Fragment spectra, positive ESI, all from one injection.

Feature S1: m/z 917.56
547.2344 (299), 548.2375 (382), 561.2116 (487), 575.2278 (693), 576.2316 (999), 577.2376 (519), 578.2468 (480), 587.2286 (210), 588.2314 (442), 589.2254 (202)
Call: Unknown. Observed at 612 s.

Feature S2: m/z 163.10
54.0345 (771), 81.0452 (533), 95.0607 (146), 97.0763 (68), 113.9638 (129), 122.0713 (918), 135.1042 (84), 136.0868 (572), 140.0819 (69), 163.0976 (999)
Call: By mass alone: 95.0607 C5H7N2+, 81.0452 C4H5N2+. Observed at 612 s.

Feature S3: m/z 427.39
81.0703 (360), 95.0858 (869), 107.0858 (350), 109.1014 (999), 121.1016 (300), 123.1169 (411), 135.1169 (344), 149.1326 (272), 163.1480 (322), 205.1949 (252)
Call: By mass alone: 163.1480 C12H19+, 149.1326 C11H17+, 135.1169 C10H15+, 123.1169 C9H15+, 109.1014 C8H13+, 107.0858 C8H11+, 95.0858 C7H11+, 81.0703 C6H9+. Observed at 616 s.

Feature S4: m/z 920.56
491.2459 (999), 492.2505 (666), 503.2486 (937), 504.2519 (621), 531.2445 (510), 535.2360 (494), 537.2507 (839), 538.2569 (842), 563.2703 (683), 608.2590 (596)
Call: No confident match or formula. Observed at 616 s.

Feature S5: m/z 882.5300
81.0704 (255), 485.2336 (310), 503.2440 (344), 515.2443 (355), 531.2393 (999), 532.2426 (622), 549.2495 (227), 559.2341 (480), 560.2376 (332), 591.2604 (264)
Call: By mass alone: 81.0704 C6H9+. Observed at 617 s.

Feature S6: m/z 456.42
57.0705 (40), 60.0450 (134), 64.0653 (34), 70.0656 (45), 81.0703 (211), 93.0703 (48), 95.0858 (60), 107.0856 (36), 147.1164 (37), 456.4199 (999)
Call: By mass alone: 107.0856 C8H11+, 95.0858 C7H11+, 93.0703 C7H9+, 81.0703 C6H9+, 70.0656 C4H8N+. Often a marker: 70.0656 (proline immonium); isomers are possible. Observed at 617 s.

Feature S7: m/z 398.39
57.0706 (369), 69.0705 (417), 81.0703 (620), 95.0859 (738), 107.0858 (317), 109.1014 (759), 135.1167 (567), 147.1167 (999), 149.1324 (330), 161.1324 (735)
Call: By mass alone: 161.1324 C12H17+, 149.1324 C11H17+, 147.1167 C11H15+, 135.1167 C10H15+, 109.1014 C8H13+, 107.0858 C8H11+, 95.0859 C7H11+, 81.0703 C6H9+. Observed at 618 s.

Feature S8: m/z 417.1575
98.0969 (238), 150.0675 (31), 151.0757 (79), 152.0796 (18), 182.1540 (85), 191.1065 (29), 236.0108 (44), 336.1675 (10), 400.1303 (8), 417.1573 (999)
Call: By mass alone: 151.0757 C9H11O2+, 98.0969 C6H12N+. Observed at 618 s.

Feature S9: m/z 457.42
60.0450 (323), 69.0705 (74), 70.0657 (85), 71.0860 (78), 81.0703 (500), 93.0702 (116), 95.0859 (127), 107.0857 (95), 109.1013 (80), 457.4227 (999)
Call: By mass alone: 109.1013 C8H13+, 107.0857 C8H11+, 95.0859 C7H11+, 93.0702 C7H9+, 81.0703 C6H9+, 71.0860 C5H11+. Observed at 618 s.

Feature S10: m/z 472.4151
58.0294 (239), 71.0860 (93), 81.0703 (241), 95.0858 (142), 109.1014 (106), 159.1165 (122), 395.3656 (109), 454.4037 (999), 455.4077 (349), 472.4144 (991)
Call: By mass alone: 159.1165 C12H15+, 109.1014 C8H13+, 95.0858 C7H11+, 81.0703 C6H9+, 71.0860 C5H11+. Observed at 619 s.

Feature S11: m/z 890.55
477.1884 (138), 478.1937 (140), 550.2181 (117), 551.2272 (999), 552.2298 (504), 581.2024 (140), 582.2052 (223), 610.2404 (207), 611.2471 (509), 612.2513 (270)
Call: Tentative composition C54H73N4O7+. The selected precursor is its M+1 isotope peak. Observed at 622 s.

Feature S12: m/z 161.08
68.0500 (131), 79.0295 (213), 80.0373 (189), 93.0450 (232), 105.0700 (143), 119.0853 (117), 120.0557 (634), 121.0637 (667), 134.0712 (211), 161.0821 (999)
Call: By mass alone: 93.0450 C5H5N2+, 79.0295 C4H3N2+, 68.0500 C4H6N+. Observed at 624 s.

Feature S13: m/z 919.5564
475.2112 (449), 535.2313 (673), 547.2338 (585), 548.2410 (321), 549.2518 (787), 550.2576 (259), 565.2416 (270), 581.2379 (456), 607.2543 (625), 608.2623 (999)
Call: Unknown. Observed at 624 s.

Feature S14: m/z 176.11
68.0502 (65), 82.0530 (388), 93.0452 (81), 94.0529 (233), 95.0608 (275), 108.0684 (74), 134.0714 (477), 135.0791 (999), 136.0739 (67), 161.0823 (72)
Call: Unknown. Observed at 625 s.

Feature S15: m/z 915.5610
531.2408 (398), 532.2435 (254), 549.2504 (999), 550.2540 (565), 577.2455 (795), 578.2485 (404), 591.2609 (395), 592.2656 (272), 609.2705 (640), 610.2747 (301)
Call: Unassigned. Observed at 630 s.

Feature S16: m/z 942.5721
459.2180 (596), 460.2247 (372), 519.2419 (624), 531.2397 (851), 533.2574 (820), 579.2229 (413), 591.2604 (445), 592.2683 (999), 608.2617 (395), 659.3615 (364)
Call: No annotation. Observed at 632 s.

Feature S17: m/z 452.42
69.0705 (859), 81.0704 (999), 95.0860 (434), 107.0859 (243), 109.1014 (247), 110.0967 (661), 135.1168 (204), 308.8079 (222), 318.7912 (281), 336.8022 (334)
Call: By mass alone: 135.1168 C10H15+, 110.0967 C7H12N+, 109.1014 C8H13+, 107.0859 C8H11+, 95.0860 C7H11+, 81.0704 C6H9+. Observed at 632 s.

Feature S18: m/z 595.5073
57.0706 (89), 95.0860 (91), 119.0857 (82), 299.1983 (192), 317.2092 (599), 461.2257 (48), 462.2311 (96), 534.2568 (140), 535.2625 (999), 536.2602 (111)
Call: By mass alone: 119.0857 C9H11+, 95.0860 C7H11+. Observed at 635 s.

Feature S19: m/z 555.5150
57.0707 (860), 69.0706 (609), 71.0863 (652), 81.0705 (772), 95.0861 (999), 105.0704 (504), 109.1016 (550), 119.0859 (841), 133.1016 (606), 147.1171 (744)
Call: By mass alone: 147.1171 C11H15+, 133.1016 C10H13+, 119.0859 C9H11+, 109.1016 C8H13+, 105.0704 C8H9+, 95.0861 C7H11+. Observed at 635 s.

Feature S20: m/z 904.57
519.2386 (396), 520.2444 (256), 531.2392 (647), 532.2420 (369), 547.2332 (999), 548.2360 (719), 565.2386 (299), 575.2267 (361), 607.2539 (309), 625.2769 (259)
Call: No confident match or formula. Observed at 636 s.

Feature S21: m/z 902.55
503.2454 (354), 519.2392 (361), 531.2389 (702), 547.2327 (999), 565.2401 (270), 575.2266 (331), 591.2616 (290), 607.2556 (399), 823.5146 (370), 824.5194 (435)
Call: Tentatively C=Cc1c(C)c2cc3nc(c4c5[nH]c(cc6nc(cc1[nH]2)C(C=O)=C6CC)c(C)c5C(=O)C4(O)C(=O)OC)C(CCC(=O)OCC=C(C)CCCC(C)CCCC(C)CCCC(C)C)C3C or a related isomer (C55H72N4O7, [M+H]+). The selected precursor is its M+1 isotope peak. (p = 0.53). Observed at 636 s.

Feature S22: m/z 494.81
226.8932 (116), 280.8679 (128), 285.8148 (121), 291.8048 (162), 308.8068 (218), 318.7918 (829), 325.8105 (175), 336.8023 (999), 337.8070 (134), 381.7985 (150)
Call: Reads as inorganic or metal-containing ion. (p = 0.80). Observed at 636 s.

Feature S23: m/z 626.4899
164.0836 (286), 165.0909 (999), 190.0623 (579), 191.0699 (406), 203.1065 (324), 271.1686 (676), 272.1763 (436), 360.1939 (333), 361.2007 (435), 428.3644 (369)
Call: Not annotated. Observed at 637 s.

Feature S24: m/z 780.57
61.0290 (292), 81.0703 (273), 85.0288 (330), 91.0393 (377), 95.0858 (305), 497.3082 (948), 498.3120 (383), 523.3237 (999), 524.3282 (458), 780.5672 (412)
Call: By mass alone: 95.0858 C7H11+, 91.0393 C3H7O3+, 85.0288 C4H5O2+, 81.0703 C6H9+. Observed at 637 s.

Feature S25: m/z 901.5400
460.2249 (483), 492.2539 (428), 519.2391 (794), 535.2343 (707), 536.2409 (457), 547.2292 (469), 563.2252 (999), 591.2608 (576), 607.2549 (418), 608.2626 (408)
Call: No confident match or formula. Observed at 641 s.

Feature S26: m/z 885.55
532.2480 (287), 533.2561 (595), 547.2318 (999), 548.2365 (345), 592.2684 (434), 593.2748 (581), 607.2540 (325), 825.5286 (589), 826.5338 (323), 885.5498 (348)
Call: Not annotated. Observed at 642 s.

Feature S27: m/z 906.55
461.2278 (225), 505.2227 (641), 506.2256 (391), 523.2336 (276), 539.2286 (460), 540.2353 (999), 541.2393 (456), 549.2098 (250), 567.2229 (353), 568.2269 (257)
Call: No annotation. Observed at 642 s.

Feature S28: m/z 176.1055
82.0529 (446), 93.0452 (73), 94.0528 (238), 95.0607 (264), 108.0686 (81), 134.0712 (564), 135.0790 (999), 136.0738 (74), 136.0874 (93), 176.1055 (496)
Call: By mass alone: 136.0874 C7H10N3+, 134.0712 C7H8N3+. Observed at 643 s.

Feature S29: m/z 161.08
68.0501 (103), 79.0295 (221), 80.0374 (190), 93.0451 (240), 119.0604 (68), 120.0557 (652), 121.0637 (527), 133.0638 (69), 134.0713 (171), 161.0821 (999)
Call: By mass alone: 93.0451 C5H5N2+, 79.0295 C4H3N2+. Observed at 644 s.

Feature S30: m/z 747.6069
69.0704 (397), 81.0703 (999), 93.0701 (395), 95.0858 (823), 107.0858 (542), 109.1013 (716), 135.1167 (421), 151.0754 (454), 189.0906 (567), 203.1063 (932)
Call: By mass alone: 135.1167 C10H15+, 109.1013 C8H13+, 107.0858 C8H11+, 95.0858 C7H11+, 93.0701 C7H9+, 81.0703 C6H9+, 69.0704 C5H9+. Observed at 645 s.

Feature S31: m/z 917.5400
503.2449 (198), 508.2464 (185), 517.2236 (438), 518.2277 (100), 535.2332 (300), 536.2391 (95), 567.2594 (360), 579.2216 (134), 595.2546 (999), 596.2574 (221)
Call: No annotation. Observed at 647 s.

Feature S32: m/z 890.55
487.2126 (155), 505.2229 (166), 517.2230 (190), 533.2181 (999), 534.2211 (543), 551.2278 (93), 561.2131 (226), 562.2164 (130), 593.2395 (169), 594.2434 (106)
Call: Ion C54H73N4O7+, likely [M+H]+ of C54H72N4O7; structure open. The selected precursor is its M+1 isotope peak. (p = 0.81). Observed at 648 s.

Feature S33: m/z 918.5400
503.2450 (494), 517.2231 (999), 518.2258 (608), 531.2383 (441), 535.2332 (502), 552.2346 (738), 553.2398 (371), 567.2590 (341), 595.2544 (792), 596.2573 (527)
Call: Not annotated. Observed at 649 s.

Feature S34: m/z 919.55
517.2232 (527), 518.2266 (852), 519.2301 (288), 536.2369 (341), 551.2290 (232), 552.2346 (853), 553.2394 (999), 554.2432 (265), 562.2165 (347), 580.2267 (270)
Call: Tentative composition C55H73N4O8+. The selected precursor is its M+2 isotope peak. (p = 0.64). Observed at 652 s.

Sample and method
Sample origin: Euphorbiaceae
Instrument: Q-Exactive Plus
Preparation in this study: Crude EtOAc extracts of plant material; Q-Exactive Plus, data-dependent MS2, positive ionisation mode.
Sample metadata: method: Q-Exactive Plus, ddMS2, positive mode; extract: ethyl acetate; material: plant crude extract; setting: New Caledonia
Title: New Caledonian Euphorbiaceae part1
MassIVE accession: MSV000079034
